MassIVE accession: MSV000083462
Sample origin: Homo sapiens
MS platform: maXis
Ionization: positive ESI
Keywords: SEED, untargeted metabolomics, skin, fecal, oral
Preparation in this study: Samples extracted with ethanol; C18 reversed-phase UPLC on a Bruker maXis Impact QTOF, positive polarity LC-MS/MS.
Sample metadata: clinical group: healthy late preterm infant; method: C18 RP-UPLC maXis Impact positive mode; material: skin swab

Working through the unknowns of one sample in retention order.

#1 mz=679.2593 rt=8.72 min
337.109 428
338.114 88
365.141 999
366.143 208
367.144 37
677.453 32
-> Candidate ion formulas, none certain: C33H43O15+ (87% of fragment height); C31H44NaO15+ (87% of fragment height).

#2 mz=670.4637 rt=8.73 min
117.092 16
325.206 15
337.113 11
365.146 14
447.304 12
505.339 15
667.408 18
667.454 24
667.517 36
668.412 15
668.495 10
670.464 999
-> Tentative composition C38H65NNaO7+. This ion alone may not settle the call.

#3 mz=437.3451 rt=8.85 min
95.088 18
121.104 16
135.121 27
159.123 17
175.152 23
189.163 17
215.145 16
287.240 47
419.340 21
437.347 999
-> The ion is C30H45O2+. A better scan would help confirm this.
